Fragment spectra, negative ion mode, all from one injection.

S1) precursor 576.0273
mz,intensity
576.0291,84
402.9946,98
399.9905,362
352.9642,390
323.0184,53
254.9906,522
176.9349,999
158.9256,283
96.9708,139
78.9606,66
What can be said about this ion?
Likely inorganic or metal-containing ion. Estimated probability 0.80. It comes off at 8.1 min.

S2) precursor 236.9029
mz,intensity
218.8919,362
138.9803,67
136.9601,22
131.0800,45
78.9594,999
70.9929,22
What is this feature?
Likely inorganic or metal-containing ion. Estimated probability 0.80. It comes off at 8.1 min.

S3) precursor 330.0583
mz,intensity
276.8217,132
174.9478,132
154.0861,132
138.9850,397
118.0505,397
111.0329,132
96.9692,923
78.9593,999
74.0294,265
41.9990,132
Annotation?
Likely inorganic or metal-containing ion. A better scan would help confirm this. Estimated probability 0.78. It comes off at 8.0 min.

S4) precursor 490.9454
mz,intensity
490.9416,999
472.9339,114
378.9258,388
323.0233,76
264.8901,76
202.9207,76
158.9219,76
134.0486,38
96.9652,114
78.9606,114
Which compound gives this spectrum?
Likely inorganic or metal-containing ion. Estimated probability 0.65. It comes off at 8.1 min.

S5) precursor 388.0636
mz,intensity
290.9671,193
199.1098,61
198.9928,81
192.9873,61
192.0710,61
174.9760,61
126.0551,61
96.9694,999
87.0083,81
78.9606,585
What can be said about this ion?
Likely formula C11H20NO12P ([M-H]-, ion C11H19NO12P-). A better scan would help confirm this. Estimated probability 0.89. It comes off at 8.1 min.
Assigned peaks: 87.0083: C3H3O3-; 96.9694: H2O4P-; 126.0551: C6H8NO2-
Possible structures for C11H20NO12P [M-H]- (probability): 5-N-Acetyl-9-O-phospho-neuraminic acid, CC(=O)NC1C(O)CC(O)(C(=O)O)OC1C(O)C(O)COP(=O)(O)O (33%); CC(=O)NC1C(O)CC(OP(=O)(O)O)(C(=O)O)OC1C(O)C(O)CO (8%); CC(=O)NC(C(O)CC(=O)C(=O)O)C(O)C(O)C(O)COP(=O)(O)O (3%); not listed (56%)

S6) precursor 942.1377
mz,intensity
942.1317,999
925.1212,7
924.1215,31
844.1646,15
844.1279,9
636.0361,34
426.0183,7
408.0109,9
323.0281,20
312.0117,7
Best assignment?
Best ion formula, uncertain: C27H43N7O22P3S-. Estimated probability 0.77. It comes off at 8.1 min.
Assigned peaks: 844.1646: C27H40N7O18P2S- (H3PO4 lost); 924.1215: C27H41N7O21P3S- (H2O lost); 942.1317: C27H43N7O22P3S- precursor

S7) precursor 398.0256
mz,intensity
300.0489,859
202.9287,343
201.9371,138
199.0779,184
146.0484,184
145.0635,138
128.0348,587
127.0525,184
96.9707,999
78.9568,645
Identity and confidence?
Composition C8H18NO13P2-; not identified further. A better scan would help confirm this. Estimated probability 0.94. It comes off at 8.1 min.
Assigned peaks: 96.9707: H2O4P-; 127.0525: C3H12O3P-; 128.0348: C5H6NO3-; 300.0489: C8H15NO9P- (H3PO4 lost)

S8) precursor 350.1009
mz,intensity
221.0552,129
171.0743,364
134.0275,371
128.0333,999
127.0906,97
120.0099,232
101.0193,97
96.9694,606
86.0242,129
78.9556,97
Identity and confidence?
Best ion formula, uncertain: C12H20N3O7S-. It comes off at 8.1 min.

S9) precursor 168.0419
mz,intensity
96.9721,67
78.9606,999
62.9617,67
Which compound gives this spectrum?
Composition C4H11NO4P-; not identified further. A better scan would help confirm this. Some main peaks are unassigned, so the spectrum may be mixed. It comes off at 8.1 min.

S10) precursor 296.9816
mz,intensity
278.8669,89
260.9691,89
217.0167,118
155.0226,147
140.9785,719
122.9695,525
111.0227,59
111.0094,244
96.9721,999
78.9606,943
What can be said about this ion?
Likely inorganic or metal-containing ion. Estimated probability 0.80. It comes off at 8.1 min.

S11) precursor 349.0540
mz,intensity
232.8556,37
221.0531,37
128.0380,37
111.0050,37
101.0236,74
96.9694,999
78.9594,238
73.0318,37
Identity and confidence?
Likely formula C9H19O12P ([M-H]-, ion C9H18O12P-). Estimated probability 0.82. It comes off at 8.1 min.
Assigned peaks: 78.9594: O3P-; 96.9694: H2O4P-; 101.0236: C4H5O3-

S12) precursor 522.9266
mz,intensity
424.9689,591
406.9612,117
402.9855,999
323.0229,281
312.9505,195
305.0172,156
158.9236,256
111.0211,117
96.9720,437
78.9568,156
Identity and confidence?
Likely inorganic or metal-containing ion. Estimated probability 0.65. The spectrum may be mixed. It comes off at 8.0 min.

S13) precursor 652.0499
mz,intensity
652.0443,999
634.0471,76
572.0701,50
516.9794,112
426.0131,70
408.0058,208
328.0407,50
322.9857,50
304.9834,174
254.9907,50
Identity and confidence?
Likely formula C16H26N5O17P3 ([M-H]-, ion C16H25N5O17P3-). A better scan would help confirm this. Estimated probability 0.87. It comes off at 8.0 min.
Possible structures for C16H26N5O17P3 [M-H]- (probability): COC1OC(COP(=O)(O)OP(=O)(O)OCC2OC(n3cnc4c(N)ncnc43)C(OP(=O)(O)O)C2O)C(O)C1O (in silico) (11%); not listed (89%)

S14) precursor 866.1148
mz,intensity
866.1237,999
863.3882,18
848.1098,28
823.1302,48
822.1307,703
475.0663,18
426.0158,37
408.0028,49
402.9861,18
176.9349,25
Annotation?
Likely Methylmalonyl-CoA, CC(C(=O)O)C(=O)SCCNC(=O)CCNC(=O)C(O)C(C)(C)COP(=O)(O)OP(=O)(O)OCC1OC(n2cnc3c(N)ncnc32)C(O)C1OP(=O)(O)O (C25H40N7O19P3S, [M-H]-). Estimated probability 0.85. It comes off at 8.0 min.
Assigned peaks: 822.1307: C24H39N7O17P3S- (CO2 lost); 866.1237: C25H39N7O19P3S- precursor
Possible structures for C25H40N7O19P3S [M-H]- (probability): Methylmalonyl-CoA, CC(C(=O)O)C(=O)SCCNC(=O)CCNC(=O)C(O)C(C)(C)COP(=O)(O)OP(=O)(O)OCC1OC(n2cnc3c(N)ncnc32)C(O)C1OP(=O)(O)O (85%); not listed (15%)

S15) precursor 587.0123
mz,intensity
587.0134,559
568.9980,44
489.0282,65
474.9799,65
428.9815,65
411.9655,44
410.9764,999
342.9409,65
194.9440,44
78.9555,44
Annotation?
Likely inorganic or metal-containing ion. Estimated probability 0.65. The spectrum may be mixed. It comes off at 8.0 min.

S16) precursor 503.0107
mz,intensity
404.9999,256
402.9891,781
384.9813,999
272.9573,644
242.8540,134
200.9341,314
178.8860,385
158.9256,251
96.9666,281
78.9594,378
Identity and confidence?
Likely inorganic or metal-containing ion. Estimated probability 0.80. It comes off at 8.0 min.

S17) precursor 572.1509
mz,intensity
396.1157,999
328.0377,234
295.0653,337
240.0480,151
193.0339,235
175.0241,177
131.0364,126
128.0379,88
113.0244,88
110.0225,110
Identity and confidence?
Neutral losses: C6H8O6 to 396.1157. Low-mass fragments fit 113.0244 C5H5O3-. It comes off at 8.1 min.

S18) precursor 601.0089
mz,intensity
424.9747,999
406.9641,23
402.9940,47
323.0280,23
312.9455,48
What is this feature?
[M+Na-2H]- of C15H22N2O18P2; probably Uridine 5'-diphosphoglucuronic acid, O=C(O)C1OC(OP(=O)(O)OP(=O)(O)OCC2OC(n3ccc(=O)[nH]c3=O)C(O)C2O)C(O)C(O)C1O or a near isomer. This ion alone may not settle the call. Estimated probability 0.71. It comes off at 8.0 min.

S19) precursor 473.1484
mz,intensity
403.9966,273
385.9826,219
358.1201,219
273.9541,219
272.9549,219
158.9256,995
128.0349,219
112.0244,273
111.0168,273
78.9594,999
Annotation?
Low-mass fragments fit 128.0349 C5H6NO3-. It comes off at 8.1 min.

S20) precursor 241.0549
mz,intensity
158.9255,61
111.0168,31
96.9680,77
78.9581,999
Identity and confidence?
Best ion formula, uncertain: C10H10NO6-. The selected precursor is its M+1 isotope peak. It comes off at 8.1 min.

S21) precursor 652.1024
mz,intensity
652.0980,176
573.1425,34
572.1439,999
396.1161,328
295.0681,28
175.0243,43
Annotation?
[M-H]- of C20H31NO21S; a weak lead is CC(=O)NC1C(OC2C(C(=O)O)OC(O)C(O)C2O)OC(CO)C(OS(=O)(=O)O)C1OC1OC(C(=O)O)C(O)C(O)C1O or something close to it. Estimated probability 0.52. It comes off at 8.1 min.
Assigned peaks: 175.0243: C6H7O6-; 572.1439: C20H30NO18- (SO3 lost); 652.0980: C20H30NO21S- precursor
Possible structures for C20H31NO21S [M-H]- (probability): (GlcA)2 (GlcNAc)1 (S)1, CC(=O)NC1C(OC2C(C(=O)O)OC(O)C(O)C2O)OC(COS(=O)(=O)O)C(OC2OC(C(=O)O)C(O)C(O)C2O)C1O (9%); CC(=O)NC1C(OC2C(C(=O)O)OC(O)C(O)C2O)OC(CO)C(OS(=O)(=O)O)C1OC1OC(C(=O)O)C(O)C(O)C1O (9%); CC(=O)NC1C(OC2C(C(=O)O)OC(O)C(O)C2O)OC(CO)C(OC2OC(C(=O)O)C(O)C(O)C2OS(=O)(=O)O)C1O (7%); CC(=O)NC1C(OC2C(C(=O)O)OC(O)C(OS(=O)(=O)O)C2O)OC(CO)C(OC2OC(C(=O)O)C(O)C(O)C2O)C1O (in silico) (5%); not listed (70%)

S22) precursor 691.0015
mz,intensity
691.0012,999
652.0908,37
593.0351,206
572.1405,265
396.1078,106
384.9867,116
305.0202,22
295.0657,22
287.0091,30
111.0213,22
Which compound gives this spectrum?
Best ion formula, uncertain: C17H20F3N2O20P2-. This ion alone may not settle the call. It comes off at 8.1 min.

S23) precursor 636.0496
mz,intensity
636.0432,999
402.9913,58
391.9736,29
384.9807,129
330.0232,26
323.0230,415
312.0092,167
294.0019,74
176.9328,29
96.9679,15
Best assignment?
Likely formula C17H25N3O19P2 ([M-H]-, ion C17H24N3O19P2-). Estimated probability 0.81. It comes off at 8.1 min.
Possible structures for C17H25N3O19P2 [M-H]- (probability): O=C(O)C(=O)NC1C(OP(=O)(O)OP(=O)(O)OCC2OC(n3ccc(=O)[nH]c3=O)C(O)C2O)OC(CO)C(O)C1O (in silico) (10%); O=C(CO)NC1C(OP(=O)(O)OP(=O)(O)OCC2OC(n3ccc(=O)[nH]c3=O)C(O)C2O)OC(C(=O)O)C(O)C1O (in silico) (5%); O=C(O)CNC(=O)C1OC(OP(=O)(O)OP(=O)(O)OCC2OC(n3ccc(=O)[nH]c3=O)C(O)C2O)C(O)C(O)C1O (in silico) (3%); not listed (82%)

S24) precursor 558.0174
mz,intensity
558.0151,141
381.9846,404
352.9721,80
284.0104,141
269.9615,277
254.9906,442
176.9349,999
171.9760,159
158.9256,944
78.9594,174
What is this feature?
Likely inorganic or metal-containing ion. Estimated probability 0.80. It comes off at 8.1 min.

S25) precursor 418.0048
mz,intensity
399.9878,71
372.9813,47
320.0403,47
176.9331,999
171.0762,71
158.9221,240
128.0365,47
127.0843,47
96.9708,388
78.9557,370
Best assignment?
Likely formula C9H15N3O12P2 ([M-H]-, ion C9H14N3O12P2-). Some main peaks are unassigned, so the spectrum may be mixed. It comes off at 8.0 min.

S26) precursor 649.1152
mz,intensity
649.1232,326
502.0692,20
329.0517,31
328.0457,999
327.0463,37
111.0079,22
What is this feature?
Best ion formula, uncertain: C20H27N8O13P2-. Estimated probability 0.50. It comes off at 8.0 min.

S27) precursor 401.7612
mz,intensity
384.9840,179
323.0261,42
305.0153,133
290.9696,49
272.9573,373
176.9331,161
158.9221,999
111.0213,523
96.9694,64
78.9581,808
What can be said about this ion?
Likely inorganic or metal-containing ion. Estimated probability 0.80. It comes off at 8.0 min.

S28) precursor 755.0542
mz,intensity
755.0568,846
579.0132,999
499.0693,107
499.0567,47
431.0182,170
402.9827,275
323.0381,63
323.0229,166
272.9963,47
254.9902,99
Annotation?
Likely formula C21H30N2O24P2 ([M-H]-, ion C21H29N2O24P2-). A better scan would help confirm this. Estimated probability 0.83. It comes off at 8.0 min.

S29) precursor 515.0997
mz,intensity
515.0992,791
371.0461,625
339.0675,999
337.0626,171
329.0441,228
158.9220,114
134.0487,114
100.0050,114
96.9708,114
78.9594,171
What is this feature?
Neutral losses: C6H8O6 to 339.0675. Low-mass fragments fit 100.0050 C3H2NO3-. It comes off at 8.1 min.

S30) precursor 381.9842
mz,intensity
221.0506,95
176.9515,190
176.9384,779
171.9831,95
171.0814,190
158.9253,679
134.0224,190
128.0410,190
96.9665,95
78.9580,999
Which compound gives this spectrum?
Likely inorganic or metal-containing ion. Estimated probability 0.65. It comes off at 8.0 min.

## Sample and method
Organism or sample type: Homo sapiens
MS platform: ABI Sciex 6600 TripleTOF
Sample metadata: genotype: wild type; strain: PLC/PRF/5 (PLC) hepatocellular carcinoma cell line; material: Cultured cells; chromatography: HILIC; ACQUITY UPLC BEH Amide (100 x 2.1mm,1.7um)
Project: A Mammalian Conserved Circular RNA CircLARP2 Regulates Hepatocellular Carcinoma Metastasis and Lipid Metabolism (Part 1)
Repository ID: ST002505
